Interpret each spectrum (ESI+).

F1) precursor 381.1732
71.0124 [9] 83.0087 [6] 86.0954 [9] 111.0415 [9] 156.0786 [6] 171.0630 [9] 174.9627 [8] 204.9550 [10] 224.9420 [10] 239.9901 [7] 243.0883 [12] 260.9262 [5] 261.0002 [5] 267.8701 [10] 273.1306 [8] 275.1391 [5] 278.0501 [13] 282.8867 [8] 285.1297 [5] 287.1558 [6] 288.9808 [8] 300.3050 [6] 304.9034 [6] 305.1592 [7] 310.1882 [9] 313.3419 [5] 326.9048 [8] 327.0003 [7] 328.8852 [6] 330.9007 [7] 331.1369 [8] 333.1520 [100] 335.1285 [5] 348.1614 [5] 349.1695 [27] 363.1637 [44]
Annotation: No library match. No formula scored well. Neutral losses: H2O to 363.1637. It comes off at 7.2 min.

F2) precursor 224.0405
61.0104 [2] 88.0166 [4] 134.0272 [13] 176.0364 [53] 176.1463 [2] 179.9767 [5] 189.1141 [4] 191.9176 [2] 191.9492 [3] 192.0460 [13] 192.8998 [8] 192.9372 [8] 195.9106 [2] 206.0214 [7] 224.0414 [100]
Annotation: Tentatively 2-acetamido-3-(methylsulfanylmethylsulfanyl)propanoic acid, CSCSCC(NC(C)=O)C(=O)O (C7H13NO3S2, [M+H]+). Class: Carboxylic acids and derivatives. This scan alone may not settle the call. It comes off at 7.1 min.
Ranked candidates for C7H13NO3S2 [M+H]+: 0.62 2-acetamido-3-(methylsulfanylmethylsulfanyl)propanoic acid, CSCSCC(NC(C)=O)C(=O)O | 0.38 not listed
Fragment ions: m/z 224.0414 C7H14NO3S2+ precursor | m/z 179.9767 C4H6NO3S2+ | m/z 176.0364 C6H10NO3S+ | m/z 134.0272 C4H8NO2S+ | m/z 61.0104 C2H5S+

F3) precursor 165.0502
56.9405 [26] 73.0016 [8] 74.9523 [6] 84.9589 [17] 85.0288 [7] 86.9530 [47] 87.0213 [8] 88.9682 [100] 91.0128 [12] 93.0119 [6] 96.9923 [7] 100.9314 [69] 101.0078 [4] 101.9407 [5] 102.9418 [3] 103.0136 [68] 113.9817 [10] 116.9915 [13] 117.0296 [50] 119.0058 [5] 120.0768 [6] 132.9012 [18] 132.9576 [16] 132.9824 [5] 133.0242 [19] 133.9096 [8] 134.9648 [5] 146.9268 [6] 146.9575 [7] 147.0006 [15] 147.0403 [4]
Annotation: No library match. No formula scored well. Neutral losses: CH4O to 133.0242. It comes off at 7.1 min.

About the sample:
Organism: Mus musculus
MS platform: 6545 Q-TOF LC/MS
Treatment: IL-4 engineered extracellular vesicles
Material: bronchoalveolar lavage fluid
Health: ARDS (acute respiratory distress syndrome)
Extract: chloroform-methanol-water (1:3:1)
Latitude and longitude as deposited: 40.00 N, 83.02 W
Dataset: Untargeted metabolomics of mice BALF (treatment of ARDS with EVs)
Keywords: BALF, Mouse, ARDS, Lung inflammation, Extracellular vesicles
MassIVE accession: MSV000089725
